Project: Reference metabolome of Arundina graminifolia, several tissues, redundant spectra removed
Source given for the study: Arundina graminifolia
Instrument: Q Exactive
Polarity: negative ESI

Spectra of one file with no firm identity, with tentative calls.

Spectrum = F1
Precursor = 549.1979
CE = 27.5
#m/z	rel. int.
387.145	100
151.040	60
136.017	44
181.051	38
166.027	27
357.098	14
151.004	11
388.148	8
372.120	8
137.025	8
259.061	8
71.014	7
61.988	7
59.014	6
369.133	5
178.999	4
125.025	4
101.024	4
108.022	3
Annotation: C27H33O12-; most likely C27H34O12 as [M-H]-. No structure assigned. Class: Lignan glycosides.
Candidates for C27H34O12 [M-H]-, with the chance of each: Eucommin A, COc1cc(C2OCC3C(c4cc(OC)c(OC5OC(CO)C(O)C(O)C5O)c(OC)c4)OCC23)ccc1O: 0.16; Isoeucommin A, COc1cc(C2OCC3C(c4cc(OC)c(O)c(OC)c4)OCC23)ccc1OC1OC(CO)C(O)C(O)C1O: 0.06; something else: 0.78
Annotated peaks: m/z 59.014 C2H3O2-; m/z 71.014 C3H3O2-; m/z 125.025 C6H5O3-; m/z 136.017 C7H4O3-•; m/z 137.025 C7H5O3-; m/z 151.040 C8H7O3-; m/z 166.027 C8H6O4-•; m/z 181.051 C9H9O4-; m/z 259.061 C14H11O5-; m/z 357.098 C19H17O7-

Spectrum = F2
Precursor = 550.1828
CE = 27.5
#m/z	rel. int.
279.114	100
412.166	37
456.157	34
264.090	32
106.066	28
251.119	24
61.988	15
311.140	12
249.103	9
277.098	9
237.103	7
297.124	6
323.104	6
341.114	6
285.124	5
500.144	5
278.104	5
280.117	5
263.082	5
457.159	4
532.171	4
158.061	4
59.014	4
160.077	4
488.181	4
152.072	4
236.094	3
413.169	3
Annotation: By mass alone: 106.066 C7H8N-. No confident formula. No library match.

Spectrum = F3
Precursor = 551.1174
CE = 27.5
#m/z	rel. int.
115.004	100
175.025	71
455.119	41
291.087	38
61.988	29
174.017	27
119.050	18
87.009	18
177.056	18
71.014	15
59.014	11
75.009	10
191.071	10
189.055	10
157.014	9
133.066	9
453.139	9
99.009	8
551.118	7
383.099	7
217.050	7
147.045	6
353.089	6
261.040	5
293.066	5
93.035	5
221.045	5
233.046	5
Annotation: By mass alone: 115.004 C4H3O4-, 99.009 C4H3O3-, 87.009 C3H3O3-, 75.009 C2H3O3-, 71.014 C3H3O2-, 59.014 C2H3O2-. Tentative formulas, best first: C15H29N4O14P2- (score 0.15, explains 100%). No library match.

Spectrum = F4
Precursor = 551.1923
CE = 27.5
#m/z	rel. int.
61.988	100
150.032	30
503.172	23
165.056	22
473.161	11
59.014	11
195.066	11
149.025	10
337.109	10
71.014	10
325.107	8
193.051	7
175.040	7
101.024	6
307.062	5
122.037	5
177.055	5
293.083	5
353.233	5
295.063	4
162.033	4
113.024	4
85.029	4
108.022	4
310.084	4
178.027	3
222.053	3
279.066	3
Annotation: Ion formula C30H31O10-; adduct and structure open.
Annotated peaks: m/z 59.014 C2H3O2-; m/z 71.014 C3H3O2-; m/z 101.024 C4H5O3-; m/z 113.024 C5H5O3-; m/z 149.025 C8H5O3-; m/z 150.032 C8H6O3-•; m/z 165.056 C9H9O3-; m/z 175.040 C10H7O3-; m/z 193.051 C10H9O4-; m/z 195.066 C10H11O4-; m/z 293.083 C18H13O4-; m/z 307.062 C18H11O5-; m/z 337.109 C20H17O5-; m/z 473.161 C28H25O7-; m/z 503.172 C29H27O8-

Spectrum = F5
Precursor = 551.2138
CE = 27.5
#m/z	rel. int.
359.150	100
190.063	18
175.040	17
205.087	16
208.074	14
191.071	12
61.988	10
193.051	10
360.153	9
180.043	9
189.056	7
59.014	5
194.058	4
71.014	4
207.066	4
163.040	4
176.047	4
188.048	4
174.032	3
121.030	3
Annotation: [M-H]- of C27H36O12; a weak lead is COc1cc(CC2COC(c3cc(OC)c(OC4OC(CO)C(O)C(O)C4O)c(OC)c3)C2CO)ccc1O or something close to it.
Annotated peaks: m/z 59.014 C2H3O2-; m/z 71.014 C3H3O2-; m/z 175.040 C10H7O3-; m/z 189.056 C11H9O3-; m/z 190.063 C11H10O3-•; m/z 191.071 C11H11O3-; m/z 193.051 C10H9O4-; m/z 205.087 C12H13O3-; m/z 207.066 C11H11O4-; m/z 208.074 C11H12O4-•; m/z 359.150 C20H23O6-

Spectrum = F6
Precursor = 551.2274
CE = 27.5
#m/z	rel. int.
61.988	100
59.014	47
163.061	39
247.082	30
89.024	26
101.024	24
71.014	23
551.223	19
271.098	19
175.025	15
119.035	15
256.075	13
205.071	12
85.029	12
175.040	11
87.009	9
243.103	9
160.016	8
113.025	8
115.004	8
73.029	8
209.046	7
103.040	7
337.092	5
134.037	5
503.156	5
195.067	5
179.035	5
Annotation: By mass alone: 119.035 C4H7O4-, 115.004 C4H3O4-, 113.025 C5H5O3-, 103.040 C4H7O3-, 101.024 C4H5O3-, 89.024 C3H5O3-, 87.009 C3H3O3-, 85.029 C4H5O2-, 73.029 C3H5O2-, 71.014 C3H3O2-, 59.014 C2H3O2-. Often a marker: 89.024 (lactate); isomers are possible. No confident formula. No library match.

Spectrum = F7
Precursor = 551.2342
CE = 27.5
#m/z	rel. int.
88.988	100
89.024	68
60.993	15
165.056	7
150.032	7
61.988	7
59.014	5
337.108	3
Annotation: Best ion formula, uncertain: C24H39O14-.
Annotated peaks: m/z 59.014 C2H3O2-; m/z 60.993 CHO3-; m/z 88.988 C2HO4-; m/z 89.024 C3H5O3-; m/z 165.056 C9H9O3-

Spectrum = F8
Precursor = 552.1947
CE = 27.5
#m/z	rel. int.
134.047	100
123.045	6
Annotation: Best ion formula, uncertain: C23H30N5O11-.
Annotated peaks: m/z 123.045 C7H7O2-; m/z 134.047 C5H4N5-

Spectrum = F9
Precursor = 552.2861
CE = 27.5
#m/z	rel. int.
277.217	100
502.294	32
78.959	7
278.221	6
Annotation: A weak lead: LPC 18:3, C26H48NO7P, [M+Cl]-.
Annotated peaks: m/z 277.217 C18H29O2-

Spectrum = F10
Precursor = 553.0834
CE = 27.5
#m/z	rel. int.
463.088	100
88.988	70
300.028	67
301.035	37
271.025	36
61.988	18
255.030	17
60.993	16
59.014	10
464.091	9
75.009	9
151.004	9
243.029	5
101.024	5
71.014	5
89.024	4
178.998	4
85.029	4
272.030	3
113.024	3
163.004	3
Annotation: Best ion formula, uncertain: C23H21O16-.
Annotated peaks: m/z 59.014 C2H3O2-; m/z 60.993 CHO3-; m/z 71.014 C3H3O2-; m/z 75.009 C2H3O3-; m/z 88.988 C2HO4-; m/z 89.024 C3H5O3-; m/z 101.024 C4H5O3-; m/z 300.028 C15H8O7-•; m/z 463.088 C21H19O12-

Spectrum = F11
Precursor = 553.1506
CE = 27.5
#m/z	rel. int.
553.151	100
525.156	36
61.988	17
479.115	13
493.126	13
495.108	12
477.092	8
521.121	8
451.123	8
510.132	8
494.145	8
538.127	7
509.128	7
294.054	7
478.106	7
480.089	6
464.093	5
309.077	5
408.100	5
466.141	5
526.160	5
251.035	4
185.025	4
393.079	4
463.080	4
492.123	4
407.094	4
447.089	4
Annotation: Best ion formula, uncertain: C32H25O9-.

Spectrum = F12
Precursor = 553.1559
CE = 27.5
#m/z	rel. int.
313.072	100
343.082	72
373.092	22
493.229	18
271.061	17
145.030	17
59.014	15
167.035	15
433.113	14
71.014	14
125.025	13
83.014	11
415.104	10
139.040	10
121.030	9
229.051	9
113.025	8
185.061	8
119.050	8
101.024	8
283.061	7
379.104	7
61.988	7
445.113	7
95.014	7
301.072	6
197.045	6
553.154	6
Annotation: [M-H]- of C25H30O14; a weak lead is O=C(c1ccccc1)c1c(O)c(C2OC(CO)C(O)C(O)C2O)c(O)c(C2OC(CO)C(O)C(O)C2O)c1O or something close to it.
Candidates for C25H30O14 [M-H]-, with the chance of each: O=C(c1ccccc1)c1c(O)c(C2OC(CO)C(O)C(O)C2O)c(O)c(C2OC(CO)C(O)C(O)C2O)c1O: 0.26; something else: 0.74
Annotated peaks: m/z 59.014 C2H3O2-; m/z 71.014 C3H3O2-; m/z 83.014 C4H3O2-; m/z 95.014 C5H3O2-; m/z 101.024 C4H5O3-; m/z 113.025 C5H5O3-; m/z 119.050 C8H7O-; m/z 121.030 C7H5O2-; m/z 125.025 C6H5O3-; m/z 139.040 C7H7O3-; m/z 145.030 C9H5O2-; m/z 167.035 C8H7O4-; m/z 185.061 C12H9O2-; m/z 197.045 C9H9O5-; m/z 229.051 C13H9O4-; m/z 271.061 C15H11O5-; m/z 283.061 C16H11O5-; m/z 301.072 C16H13O6-; m/z 313.072 C17H13O6-; m/z 343.082 C18H15O7-; m/z 379.104 C18H19O9-; m/z 415.104 C21H19O9-; m/z 553.154 C25H29O14- (precursor)

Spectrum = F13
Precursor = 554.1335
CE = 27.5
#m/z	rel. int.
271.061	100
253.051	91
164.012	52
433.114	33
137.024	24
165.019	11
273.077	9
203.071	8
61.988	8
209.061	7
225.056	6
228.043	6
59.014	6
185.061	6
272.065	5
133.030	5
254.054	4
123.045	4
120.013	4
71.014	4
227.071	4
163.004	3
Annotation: By mass alone: 165.019 C8H5O4-, 137.024 C7H5O3-, 59.014 C2H3O2-. Often a marker: 137.024 (hydroxybenzoate); isomers are possible. No confident formula. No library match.

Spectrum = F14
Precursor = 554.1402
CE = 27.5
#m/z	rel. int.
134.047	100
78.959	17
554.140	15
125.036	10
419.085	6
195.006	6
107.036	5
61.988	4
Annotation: [M-H]- of C20H26N7O10P; a weak lead is Cc1cn(C2CC(O)C(COP(=O)(O)OC3CC(n4cnc5c(N)ncnc54)OC3CO)O2)c(=O)[nH]c1=O or something close to it.
Candidates for C20H26N7O10P [M-H]-, with the chance of each: Cc1cn(C2CC(OP(=O)(O)OCC3OC(n4cnc5c(N)ncnc54)CC3O)C(CO)O2)c(=O)[nH]c1=O: 0.21; Cc1cn(C2CC(O)C(COP(=O)(O)OC3CC(n4cnc5c(N)ncnc54)OC3CO)O2)c(=O)[nH]c1=O: 0.11; something else: 0.68
Annotated peaks: m/z 78.959 O3P-; m/z 107.036 C4H3N4-; m/z 125.036 C5H5N2O2-; m/z 134.047 C5H4N5-; m/z 195.006 C5H8O6P-; m/z 554.140 C20H25N7O10P- (precursor)

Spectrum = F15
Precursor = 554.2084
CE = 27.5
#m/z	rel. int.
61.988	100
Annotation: No confident formula. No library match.

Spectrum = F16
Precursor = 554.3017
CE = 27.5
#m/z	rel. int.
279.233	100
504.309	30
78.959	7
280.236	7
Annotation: Likely the lipid LPC 18:2 (C26H50NO7P, [M+Cl]-).
Annotated peaks: m/z 279.233 C18H31O2-; m/z 504.309 C25H47NO7P-

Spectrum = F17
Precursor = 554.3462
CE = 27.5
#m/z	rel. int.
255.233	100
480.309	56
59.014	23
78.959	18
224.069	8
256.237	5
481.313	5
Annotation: Likely the lipid LPC 16:0 (C24H50NO7P, [M+CH3COO]-).
Annotated peaks: m/z 59.014 C2H3O2-; m/z 78.959 O3P-; m/z 224.069 C7H15NO5P-; m/z 255.233 C16H31O2-; m/z 480.309 C23H47NO7P-

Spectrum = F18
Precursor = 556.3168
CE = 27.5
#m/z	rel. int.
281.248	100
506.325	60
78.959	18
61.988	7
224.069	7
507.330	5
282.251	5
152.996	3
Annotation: A weak lead: LPC 18:1, C26H52NO7P, [M+Cl]-.
Annotated peaks: m/z 281.248 C18H33O2-

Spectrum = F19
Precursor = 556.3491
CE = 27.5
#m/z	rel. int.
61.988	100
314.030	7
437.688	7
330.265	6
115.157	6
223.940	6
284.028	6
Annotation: Tentative formulas, best first: C29H50NO9- (score 0.55, explains 60%). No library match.
